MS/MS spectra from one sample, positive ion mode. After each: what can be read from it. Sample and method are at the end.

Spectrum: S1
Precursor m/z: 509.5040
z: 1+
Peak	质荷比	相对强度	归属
1	89.0599	80
2	133.0858	37
3	170.0302	69
4	226.2166	91	C14H28NO+
5	253.2644	299	C16H33N2+
6	254.2476	993	C16H32NO+
7	255.2509	172
8	271.2740	278	C16H35N2O+
9	281.2954	257	C18H37N2+
10	282.2782	999	C18H36NO+
11	283.2823	140
12	299.3048	215	C18H39N2O+
13	310.3091	87	C20H40NO+
14	509.5043	98	C32H65N2O2+ (precursor)
ID: [M+H]+ of C32H64N2O2; probably N-[2-(tetradecanoylamino)ethyl]hexadecanamide, CCCCCCCCCCCCCCCC(=O)NCCNC(=O)CCCCCCCCCCCCC or a near isomer. Retention 6.9 min.
Candidates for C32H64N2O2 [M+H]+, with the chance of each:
  N-[2-(tetradecanoylamino)ethyl]hexadecanamide, CCCCCCCCCCCCCCCC(=O)NCCNC(=O)CCCCCCCCCCCCC 0.78
  something else 0.22

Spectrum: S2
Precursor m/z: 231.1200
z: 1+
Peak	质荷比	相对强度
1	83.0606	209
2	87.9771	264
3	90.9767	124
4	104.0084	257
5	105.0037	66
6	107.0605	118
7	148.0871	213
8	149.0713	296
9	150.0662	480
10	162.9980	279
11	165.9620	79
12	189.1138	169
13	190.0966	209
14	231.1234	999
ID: Small ions: 107.0605 C6H7N2+, 83.0606 C4H7N2+. No formula scored well. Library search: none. Retention 6.9 min.

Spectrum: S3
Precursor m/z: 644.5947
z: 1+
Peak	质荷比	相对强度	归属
1	55.9554	37
2	57.0340	45	C3H5O+
3	59.0496	359	C3H7O+
4	87.0441	317	C4H7O2+
5	115.0754	60	C6H11O2+
6	143.1018	40
7	171.8368	43
8	339.1697	57
9	409.1784	62
10	622.4474	56
11	644.5947	999	C40H79NNaO3+ (precursor)
ID: A weak lead: Cer 40:1;O2, C40H79NO3, [M+Na]+. Another ion of the same compound would help confirm this. Retention 6.9 min.

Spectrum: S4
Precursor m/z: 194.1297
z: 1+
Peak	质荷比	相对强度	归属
1	58.0658	318	C3H8N+
2	59.0609	394	C2H7N2+
3	89.0598	960
4	111.0916	279	C6H11N2+ (C4H5NO lost)
5	124.0869	253	C6H10N3+ (C4H6O lost)
6	133.0861	253
7	135.0441	940
8	135.0915	479	C8H11N2+ (C2H5NO lost)
9	136.0867	831	C7H10N3+ (C3H6O lost)
10	151.0980	342
11	152.0820	507	C7H10N3O+ (C3H6 lost)
12	152.1181	569	C8H14N3+ (C2H2O lost)
13	176.0820	480
14	194.1299	999	C10H16N3O+ (precursor)
ID: Ion formula probably C10H16N3O+. Retention 6.9 min.

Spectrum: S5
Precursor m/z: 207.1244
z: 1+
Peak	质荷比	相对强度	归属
1	81.0426	36
2	83.0606	162	C4H7N2+
3	84.0446	35
4	124.0870	253	C6H10N3+ (C4H5NO lost)
5	125.0707	45	C6H9N2O+ (C4H6N2 lost)
6	148.0869	217	C8H10N3+ (C2H5NO lost)
7	149.0710	89	C8H9N2O+ (C2H6N2 lost)
8	150.0659	32
9	165.1136	999	C8H13N4+ (C2H2O lost)
10	166.0976	283	C8H12N3O+ (C2H3N lost)
11	166.1170	87
12	167.0808	31
13	190.0974	76	C10H12N3O+ (NH3 lost)
14	207.1246	332	C10H15N4O+ (precursor)
ID: Likely formula C10H14N4O ([M+H]+, ion C10H15N4O+). Retention 7.0 min.

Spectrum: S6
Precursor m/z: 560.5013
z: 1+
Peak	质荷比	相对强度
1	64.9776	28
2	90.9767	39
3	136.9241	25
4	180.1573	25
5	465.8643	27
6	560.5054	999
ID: Likely inorganic or metal-containing ion. Retention 7.0 min.

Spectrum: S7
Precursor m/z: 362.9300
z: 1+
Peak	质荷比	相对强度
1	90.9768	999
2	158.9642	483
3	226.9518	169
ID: Reads as salt cluster ion (C2H9O10SNa6+). Retention 7.0 min.

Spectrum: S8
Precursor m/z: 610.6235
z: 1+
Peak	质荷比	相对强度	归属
1	91.0576	87
2	281.2949	352	C18H37N2+
3	282.2782	970	C18H36NO+
4	283.2840	156
5	299.3055	276	C18H39N2O+
6	309.3263	350	C20H41N2+
7	310.3090	999	C20H40NO+
8	311.3134	153
9	327.3362	231	C20H43N2O+
10	328.3394	51
11	355.0719	93
12	565.5669	322	C36H73N2O2+ (C2H7N lost)
13	566.5740	146
ID: Ion formula probably C38H80N3O2+. Another ion of the same compound would help confirm this. Retention 7.0 min.

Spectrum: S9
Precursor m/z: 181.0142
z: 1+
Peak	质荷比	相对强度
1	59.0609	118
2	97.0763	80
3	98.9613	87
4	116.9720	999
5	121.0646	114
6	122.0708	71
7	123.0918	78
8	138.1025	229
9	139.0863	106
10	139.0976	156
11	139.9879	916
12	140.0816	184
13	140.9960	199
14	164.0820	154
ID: Reads as nickel adduct ion (NiC6H9N3+). Retention 7.0 min.

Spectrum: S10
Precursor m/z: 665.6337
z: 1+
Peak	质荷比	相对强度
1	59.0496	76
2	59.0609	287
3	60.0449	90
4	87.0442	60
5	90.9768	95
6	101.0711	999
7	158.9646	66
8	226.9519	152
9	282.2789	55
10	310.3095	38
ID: Tentative formulas, best first: C45H81N2O+ (60% of fragment height). The first would be C45H80N2O as [M+H]+. Assuming C45H81N2O+: fragments: 282.2789 C18H36NO+, 101.0711 C4H9N2O+, 60.0449 C2H6NO+, 59.0609 C2H7N2+, 59.0496 C3H7O+. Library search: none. Retention 7.0 min.

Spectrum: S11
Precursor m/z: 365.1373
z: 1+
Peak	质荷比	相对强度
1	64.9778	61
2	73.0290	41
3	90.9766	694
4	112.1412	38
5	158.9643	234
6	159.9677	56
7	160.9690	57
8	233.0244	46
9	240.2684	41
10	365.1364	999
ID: The ion is C20H22NaO5+. Another ion of the same compound would help confirm this. Retention 7.0 min.

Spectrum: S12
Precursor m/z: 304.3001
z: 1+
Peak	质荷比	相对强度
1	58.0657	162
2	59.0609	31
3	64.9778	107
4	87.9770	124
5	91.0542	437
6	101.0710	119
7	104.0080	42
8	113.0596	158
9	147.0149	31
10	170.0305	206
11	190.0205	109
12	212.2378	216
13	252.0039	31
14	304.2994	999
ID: [M]+ of C21H38N: Benzododecinium, CCCCCCCCCCCC[N+](C)(C)Cc1ccccc1, or an isomer much like it. Retention 7.1 min.

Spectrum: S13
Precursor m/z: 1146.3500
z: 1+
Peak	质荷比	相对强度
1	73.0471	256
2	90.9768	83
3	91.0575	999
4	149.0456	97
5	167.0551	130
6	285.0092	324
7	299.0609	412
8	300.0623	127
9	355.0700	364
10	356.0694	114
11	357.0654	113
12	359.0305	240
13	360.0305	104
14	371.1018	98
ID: Likely siloxane background ion. Retention 7.1 min.

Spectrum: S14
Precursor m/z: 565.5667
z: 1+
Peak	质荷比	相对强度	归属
1	90.9767	110
2	158.9643	125
3	226.9517	179
4	281.2947	330	C18H37N2+
5	282.2782	999	C18H36NO+
6	283.2822	190
7	299.3050	255	C18H39N2O+
8	300.3091	40
9	309.3260	328	C20H41N2+
10	310.3091	953	C20H40NO+
11	311.3130	168
12	327.3366	230	C20H43N2O+
13	328.3400	50
14	565.5663	89	C36H73N2O2+ (precursor)
ID: [M+H]+ of C36H72N2O2; probably N-[2-(hexadecanoylamino)ethyl]octadecanamide, CCCCCCCCCCCCCCCCCC(=O)NCCNC(=O)CCCCCCCCCCCCCCC or a near isomer. Class: Fatty Acyls. Retention 7.1 min.
Candidates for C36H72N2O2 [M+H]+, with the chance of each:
  N-[2-(hexadecanoylamino)ethyl]octadecanamide, CCCCCCCCCCCCCCCCCC(=O)NCCNC(=O)CCCCCCCCCCCCCCC 0.73
  something else 0.27

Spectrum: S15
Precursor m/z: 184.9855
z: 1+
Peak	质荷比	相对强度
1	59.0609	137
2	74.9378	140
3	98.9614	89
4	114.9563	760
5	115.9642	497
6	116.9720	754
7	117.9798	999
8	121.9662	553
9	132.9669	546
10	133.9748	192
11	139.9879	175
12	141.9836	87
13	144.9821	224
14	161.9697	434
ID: Likely inorganic or metal-containing ion. Retention 7.1 min.

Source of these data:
Source: Homo sapiens
Mass spectrometer: Q Exactive
Method: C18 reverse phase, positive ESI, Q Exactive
Extract: ethanol-water (9:1)
Time: day 2
Material: feces
Tags: SEED, untargeted metabolomics, fecal
